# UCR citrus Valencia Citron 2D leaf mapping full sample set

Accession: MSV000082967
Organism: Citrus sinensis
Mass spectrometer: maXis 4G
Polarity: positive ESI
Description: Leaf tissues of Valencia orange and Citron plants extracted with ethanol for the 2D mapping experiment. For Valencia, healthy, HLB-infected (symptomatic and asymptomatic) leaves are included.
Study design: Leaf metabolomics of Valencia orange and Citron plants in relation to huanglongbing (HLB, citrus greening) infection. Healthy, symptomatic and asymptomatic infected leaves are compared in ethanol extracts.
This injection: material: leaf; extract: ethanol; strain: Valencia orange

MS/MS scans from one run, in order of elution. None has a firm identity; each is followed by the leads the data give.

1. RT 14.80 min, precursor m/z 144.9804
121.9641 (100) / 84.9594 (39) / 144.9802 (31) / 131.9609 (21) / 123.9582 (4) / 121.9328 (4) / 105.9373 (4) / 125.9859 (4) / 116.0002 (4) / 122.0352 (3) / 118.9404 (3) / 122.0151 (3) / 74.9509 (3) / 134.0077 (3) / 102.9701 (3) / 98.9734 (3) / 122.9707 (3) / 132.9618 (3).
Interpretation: Likely inorganic or metal-containing ion. (p = 0.80)

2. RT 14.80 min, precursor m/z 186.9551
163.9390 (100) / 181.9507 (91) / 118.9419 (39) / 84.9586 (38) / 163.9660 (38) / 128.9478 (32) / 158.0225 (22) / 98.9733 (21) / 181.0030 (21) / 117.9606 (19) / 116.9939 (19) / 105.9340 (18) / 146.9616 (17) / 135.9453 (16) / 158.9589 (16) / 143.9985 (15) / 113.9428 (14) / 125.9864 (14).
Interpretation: Likely inorganic or metal-containing ion. This scan alone may not settle the call. (p = 0.78)

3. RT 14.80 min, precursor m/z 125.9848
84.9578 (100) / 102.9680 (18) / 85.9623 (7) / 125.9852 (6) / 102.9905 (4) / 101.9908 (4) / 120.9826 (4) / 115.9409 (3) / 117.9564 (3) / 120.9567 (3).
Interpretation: Probably not a sample metabolite as such: calcium adduct ion, CaC3H4NO2+. (p = 0.65)

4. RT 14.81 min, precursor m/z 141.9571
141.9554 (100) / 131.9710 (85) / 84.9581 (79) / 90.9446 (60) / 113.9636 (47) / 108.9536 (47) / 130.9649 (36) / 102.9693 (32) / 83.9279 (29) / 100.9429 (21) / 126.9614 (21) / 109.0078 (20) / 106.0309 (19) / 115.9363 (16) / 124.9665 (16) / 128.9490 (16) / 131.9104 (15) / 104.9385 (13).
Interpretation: Likely inorganic or metal-containing ion. This scan alone may not settle the call. (p = 0.78)

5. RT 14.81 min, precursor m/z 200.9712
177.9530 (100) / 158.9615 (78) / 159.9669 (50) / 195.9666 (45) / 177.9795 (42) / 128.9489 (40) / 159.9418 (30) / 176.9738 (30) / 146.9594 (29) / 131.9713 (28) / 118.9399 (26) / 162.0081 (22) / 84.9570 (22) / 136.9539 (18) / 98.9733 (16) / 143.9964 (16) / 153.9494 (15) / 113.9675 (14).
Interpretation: Likely inorganic or metal-containing ion. (p = 0.80)

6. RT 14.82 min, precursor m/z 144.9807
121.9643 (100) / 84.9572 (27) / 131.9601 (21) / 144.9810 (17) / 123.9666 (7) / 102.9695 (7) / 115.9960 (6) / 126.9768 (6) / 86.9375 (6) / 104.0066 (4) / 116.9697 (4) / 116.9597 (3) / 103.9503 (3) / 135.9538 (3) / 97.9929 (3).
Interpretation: Likely inorganic or metal-containing ion. This scan alone may not settle the call. (p = 0.77)

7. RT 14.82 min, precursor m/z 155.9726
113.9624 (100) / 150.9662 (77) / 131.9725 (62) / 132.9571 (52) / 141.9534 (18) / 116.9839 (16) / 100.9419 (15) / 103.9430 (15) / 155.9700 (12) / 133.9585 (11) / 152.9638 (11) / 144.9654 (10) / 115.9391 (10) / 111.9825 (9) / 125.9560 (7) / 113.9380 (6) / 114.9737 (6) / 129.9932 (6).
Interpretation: Probably not a sample metabolite as such: iron adduct ion, FeC4H6NO2+. This scan alone may not settle the call. (p = 0.94)

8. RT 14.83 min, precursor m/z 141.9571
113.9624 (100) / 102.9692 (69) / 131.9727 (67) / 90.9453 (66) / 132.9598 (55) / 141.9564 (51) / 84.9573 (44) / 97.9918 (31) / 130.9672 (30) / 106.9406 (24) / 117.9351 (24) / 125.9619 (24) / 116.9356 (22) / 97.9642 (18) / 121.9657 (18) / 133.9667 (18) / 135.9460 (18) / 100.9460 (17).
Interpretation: Likely inorganic or metal-containing ion. This scan alone may not settle the call. (p = 0.78)

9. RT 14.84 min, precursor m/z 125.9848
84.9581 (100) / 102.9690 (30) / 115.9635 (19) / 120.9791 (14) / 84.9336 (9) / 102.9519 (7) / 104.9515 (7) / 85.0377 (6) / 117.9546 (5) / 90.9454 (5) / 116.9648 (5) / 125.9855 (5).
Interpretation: Probably not a sample metabolite as such: calcium adduct ion, CaC3H4NO2+. (p = 0.65)

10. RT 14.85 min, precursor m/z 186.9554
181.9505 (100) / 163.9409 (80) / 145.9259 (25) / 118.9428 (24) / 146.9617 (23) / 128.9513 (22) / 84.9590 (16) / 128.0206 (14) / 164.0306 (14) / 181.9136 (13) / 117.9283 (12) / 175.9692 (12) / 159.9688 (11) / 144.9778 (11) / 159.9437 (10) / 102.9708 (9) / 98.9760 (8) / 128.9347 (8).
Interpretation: Likely inorganic or metal-containing ion. This scan alone may not settle the call. (p = 0.77)

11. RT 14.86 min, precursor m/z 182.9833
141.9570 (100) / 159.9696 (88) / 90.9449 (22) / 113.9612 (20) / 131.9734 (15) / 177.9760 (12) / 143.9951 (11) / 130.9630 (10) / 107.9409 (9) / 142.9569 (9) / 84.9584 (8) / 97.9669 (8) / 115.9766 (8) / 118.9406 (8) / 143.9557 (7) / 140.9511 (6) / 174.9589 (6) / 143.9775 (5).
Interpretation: Likely inorganic or metal-containing ion. (p = 0.80)

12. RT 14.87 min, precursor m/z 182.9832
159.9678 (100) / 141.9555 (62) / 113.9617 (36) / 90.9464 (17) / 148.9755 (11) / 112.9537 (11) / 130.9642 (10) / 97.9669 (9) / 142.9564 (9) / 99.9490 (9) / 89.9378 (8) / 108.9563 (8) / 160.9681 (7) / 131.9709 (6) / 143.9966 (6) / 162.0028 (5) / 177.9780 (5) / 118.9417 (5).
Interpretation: Likely inorganic or metal-containing ion. (p = 0.80)

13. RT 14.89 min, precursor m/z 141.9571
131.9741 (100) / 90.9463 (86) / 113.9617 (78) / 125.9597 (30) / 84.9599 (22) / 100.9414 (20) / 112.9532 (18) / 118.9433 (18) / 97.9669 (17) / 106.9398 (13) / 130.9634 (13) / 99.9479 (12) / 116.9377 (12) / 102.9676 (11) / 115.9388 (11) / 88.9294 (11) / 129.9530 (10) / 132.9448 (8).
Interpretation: Likely inorganic or metal-containing ion. (p = 0.80)

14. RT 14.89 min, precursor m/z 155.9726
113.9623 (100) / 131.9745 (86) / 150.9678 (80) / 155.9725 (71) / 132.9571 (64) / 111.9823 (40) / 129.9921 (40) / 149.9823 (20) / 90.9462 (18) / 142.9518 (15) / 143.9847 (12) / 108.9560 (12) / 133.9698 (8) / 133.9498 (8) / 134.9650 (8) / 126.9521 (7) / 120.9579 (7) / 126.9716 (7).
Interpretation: Likely inorganic or metal-containing ion. (p = 0.80)

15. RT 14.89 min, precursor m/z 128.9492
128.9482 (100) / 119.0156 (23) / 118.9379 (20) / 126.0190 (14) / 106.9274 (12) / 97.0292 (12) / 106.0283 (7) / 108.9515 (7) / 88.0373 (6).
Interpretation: No formula scored well. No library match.

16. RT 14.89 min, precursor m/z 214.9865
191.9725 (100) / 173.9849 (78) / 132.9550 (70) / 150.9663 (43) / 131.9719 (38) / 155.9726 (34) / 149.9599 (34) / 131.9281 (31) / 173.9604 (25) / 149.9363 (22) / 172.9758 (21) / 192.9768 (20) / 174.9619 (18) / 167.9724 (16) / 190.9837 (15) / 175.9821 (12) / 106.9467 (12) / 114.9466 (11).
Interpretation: Likely inorganic or metal-containing ion. (p = 0.80)

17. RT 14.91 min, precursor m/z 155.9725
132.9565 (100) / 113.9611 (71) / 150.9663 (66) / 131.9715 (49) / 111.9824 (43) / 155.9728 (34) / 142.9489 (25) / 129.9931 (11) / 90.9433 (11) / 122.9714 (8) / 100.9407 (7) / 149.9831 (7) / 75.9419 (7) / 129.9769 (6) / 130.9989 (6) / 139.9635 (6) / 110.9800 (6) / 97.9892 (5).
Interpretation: Likely inorganic or metal-containing ion. (p = 0.80)

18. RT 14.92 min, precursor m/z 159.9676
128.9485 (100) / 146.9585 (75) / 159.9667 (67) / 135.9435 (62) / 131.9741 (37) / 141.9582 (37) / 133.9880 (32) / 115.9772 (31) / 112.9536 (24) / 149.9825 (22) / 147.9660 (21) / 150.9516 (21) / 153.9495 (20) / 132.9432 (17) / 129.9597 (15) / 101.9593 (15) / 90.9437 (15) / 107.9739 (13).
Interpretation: Likely inorganic or metal-containing ion. (p = 0.80)

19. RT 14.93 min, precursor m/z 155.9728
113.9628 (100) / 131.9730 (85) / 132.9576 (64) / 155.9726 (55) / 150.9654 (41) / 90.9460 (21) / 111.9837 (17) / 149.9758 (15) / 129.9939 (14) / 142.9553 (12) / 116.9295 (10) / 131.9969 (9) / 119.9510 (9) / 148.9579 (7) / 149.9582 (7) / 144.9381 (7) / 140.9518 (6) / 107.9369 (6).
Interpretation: Likely inorganic or metal-containing ion. (p = 0.80)

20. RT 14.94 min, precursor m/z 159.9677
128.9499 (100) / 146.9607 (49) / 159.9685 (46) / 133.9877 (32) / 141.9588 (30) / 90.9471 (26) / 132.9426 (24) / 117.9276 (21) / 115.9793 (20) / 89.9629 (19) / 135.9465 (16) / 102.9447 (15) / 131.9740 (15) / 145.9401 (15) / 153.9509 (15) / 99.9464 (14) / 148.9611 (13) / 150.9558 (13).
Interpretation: Likely inorganic or metal-containing ion. (p = 0.80)

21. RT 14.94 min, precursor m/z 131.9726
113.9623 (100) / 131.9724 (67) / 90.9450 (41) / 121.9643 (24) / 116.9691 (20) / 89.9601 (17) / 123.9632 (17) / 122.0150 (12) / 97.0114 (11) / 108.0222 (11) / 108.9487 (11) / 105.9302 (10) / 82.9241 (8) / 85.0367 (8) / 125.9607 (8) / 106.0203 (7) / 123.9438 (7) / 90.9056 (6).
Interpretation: Likely inorganic or metal-containing ion. This scan alone may not settle the call. (p = 0.68)

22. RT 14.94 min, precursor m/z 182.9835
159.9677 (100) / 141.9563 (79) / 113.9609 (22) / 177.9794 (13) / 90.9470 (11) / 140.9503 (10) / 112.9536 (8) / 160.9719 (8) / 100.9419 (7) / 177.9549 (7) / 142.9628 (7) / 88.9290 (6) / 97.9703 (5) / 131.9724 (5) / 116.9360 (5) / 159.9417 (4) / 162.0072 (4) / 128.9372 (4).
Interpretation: Likely inorganic or metal-containing ion. (p = 0.80)
